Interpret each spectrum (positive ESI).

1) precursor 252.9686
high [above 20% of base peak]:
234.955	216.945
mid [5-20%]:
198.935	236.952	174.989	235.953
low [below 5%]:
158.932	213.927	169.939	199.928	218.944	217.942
Likely inorganic or metal-containing ion. Retention time: 4 s.

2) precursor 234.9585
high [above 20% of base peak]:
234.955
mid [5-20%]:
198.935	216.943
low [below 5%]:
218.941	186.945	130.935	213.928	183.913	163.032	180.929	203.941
Likely inorganic or metal-containing ion. A better scan would help confirm this. Retention time: 7 s.

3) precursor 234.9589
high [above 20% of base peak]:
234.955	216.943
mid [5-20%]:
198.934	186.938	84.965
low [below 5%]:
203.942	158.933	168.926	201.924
Likely inorganic or metal-containing ion. Retention time: 11 s.

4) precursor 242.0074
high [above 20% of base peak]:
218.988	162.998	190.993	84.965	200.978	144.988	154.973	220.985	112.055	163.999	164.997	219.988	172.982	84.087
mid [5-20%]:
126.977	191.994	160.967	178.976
Likely inorganic or metal-containing ion. Retention time: 21 s.

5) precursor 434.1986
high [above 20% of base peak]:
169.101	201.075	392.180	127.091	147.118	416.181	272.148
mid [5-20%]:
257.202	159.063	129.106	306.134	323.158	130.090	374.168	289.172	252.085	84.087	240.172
Losses from the precursor: C6H10O5 to 272.148. Small ions: 147.118 C11H15+. No confident formula. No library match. Retention time: 38 s.

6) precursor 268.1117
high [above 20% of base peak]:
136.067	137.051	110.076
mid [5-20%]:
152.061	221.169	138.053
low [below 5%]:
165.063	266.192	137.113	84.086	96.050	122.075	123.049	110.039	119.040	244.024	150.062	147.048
Candidate ion formulas, none certain: C12H18N3O2S+ (60% of fragment height). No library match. Retention time: 40 s.

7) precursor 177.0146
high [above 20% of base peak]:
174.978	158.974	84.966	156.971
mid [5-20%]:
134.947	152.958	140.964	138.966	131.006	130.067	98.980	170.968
Likely inorganic or metal-containing ion. Retention time: 127 s.

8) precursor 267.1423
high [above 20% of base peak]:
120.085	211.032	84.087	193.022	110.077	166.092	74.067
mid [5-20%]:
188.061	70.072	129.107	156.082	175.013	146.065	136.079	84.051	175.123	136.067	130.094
No confident formula. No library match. Retention time: 161 s.

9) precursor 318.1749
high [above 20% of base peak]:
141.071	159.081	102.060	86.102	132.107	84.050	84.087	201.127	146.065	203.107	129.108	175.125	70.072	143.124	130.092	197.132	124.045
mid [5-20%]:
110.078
Reads as calcium adduct ion (CaC17H28NO2+). Retention time: 163 s.

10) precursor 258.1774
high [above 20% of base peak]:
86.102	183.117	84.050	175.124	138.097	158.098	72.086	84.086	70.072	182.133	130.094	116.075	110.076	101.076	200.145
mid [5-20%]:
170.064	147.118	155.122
No confident formula. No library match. Retention time: 170 s.

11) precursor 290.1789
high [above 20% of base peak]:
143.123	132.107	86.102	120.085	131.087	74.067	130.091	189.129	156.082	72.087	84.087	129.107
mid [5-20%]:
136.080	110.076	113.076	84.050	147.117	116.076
Small ions: 156.082 C11H10N+, 131.087 C10H11+. No confident formula. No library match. Retention time: 171 s.

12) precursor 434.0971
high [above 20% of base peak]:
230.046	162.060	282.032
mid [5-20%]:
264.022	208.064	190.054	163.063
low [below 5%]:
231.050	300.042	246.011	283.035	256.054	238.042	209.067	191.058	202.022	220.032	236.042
Candidate ion formulas, none certain: C15H21N3O10P+ (100% of fragment height). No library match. Retention time: 182 s.

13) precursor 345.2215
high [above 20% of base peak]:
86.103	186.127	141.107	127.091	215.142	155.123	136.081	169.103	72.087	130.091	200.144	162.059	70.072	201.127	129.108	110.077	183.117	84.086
Small ions: 169.103 C13H13+. No confident formula. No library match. Retention time: 186 s.

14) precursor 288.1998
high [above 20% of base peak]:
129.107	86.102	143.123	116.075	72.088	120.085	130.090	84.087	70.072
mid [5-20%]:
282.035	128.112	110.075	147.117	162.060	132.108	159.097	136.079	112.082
No confident formula. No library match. Retention time: 187 s.

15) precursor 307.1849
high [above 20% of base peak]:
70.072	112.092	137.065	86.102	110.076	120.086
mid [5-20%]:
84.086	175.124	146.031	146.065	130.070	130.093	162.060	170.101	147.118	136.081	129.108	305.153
Small ions: 147.118 C11H15+. No confident formula. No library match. Retention time: 188 s.

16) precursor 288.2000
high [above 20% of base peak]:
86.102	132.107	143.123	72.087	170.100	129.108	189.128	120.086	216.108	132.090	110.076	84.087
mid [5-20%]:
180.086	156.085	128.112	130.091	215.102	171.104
No confident formula. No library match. Retention time: 193 s.

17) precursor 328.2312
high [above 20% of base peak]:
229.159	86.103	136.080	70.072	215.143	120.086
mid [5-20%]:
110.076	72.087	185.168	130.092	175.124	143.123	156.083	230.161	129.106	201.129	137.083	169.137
Ion formula probably C14H34NO7+. The call may need more than this one scan. Some main peaks are unassigned, so the spectrum may be mixed. Retention time: 195 s.

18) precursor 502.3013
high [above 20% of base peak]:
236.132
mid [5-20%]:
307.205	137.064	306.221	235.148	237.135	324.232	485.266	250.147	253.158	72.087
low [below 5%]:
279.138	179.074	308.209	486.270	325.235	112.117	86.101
Candidate ion formulas, none certain: C29H44NO4S+ (84% of fragment height). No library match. Retention time: 218 s.

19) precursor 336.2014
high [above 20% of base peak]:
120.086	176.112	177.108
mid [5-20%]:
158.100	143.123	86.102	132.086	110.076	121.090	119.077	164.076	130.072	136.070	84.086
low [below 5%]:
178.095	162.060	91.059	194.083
Candidate ion formulas, none certain: C19H30NO2S+ (57% of fragment height). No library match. Retention time: 221 s.

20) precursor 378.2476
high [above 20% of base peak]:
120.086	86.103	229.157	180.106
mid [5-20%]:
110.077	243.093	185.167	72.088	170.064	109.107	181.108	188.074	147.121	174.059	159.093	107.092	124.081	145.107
Ion formula probably C22H36NO2S+. Retention time: 234 s.
Peaks: 188.074: C8H14NO2S+ | 180.106: C7H18NO2S+ | 174.059: C7H12NO2S+ | 170.064: C8H12NOS+ | 147.121: C8H19S+ | 145.107: C8H17S+ | 120.086: C5H14NS+

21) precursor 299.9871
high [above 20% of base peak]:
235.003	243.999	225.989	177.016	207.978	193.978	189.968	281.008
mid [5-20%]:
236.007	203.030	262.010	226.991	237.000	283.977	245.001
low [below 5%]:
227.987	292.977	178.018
Likely metal adduct ion. Retention time: 243 s.

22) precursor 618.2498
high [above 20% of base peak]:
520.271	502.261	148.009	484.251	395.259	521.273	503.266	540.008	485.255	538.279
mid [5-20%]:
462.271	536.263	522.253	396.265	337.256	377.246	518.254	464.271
Ion formula probably C26H46NNaO10PS+. Retention time: 261 s.
Chance of each structure for C26H46NO10PS [M+Na]+: CC(CCC(=O)NCCS(=O)(=O)O)C1CCC2C3C(O)CC4CC(OP(=O)(O)O)CCC4(C)C3CC(O)C12C (14%) | not listed (86%)

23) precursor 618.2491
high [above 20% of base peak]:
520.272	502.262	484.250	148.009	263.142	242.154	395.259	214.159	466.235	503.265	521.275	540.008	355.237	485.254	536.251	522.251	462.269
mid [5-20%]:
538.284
Losses from the precursor: HPO3 to 538.284, H3PO4 to 520.272. No confident formula. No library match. Retention time: 263 s.

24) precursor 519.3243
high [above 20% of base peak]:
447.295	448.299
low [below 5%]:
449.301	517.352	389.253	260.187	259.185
Candidate ion formulas, none certain: C32H43N2O4+ (88% of fragment height). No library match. Retention time: 316 s.

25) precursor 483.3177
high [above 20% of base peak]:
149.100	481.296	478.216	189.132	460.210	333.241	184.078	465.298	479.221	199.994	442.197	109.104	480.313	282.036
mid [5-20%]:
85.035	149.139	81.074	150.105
Small ions: 149.139 C5H17N4O+. No confident formula. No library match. Retention time: 367 s.

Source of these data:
Organism or sample type: Mus musculus
Acquired on: impact
Run details: method: LC-MS C18 positive ESI, maXis Impact; extract: 50% methanol; time: day 49 post-infection; material: feces; latitude and longitude as deposited: 32.84 N, 117.26 W; health: healthy; infection phase: post; treatment: uninfected control
MassIVE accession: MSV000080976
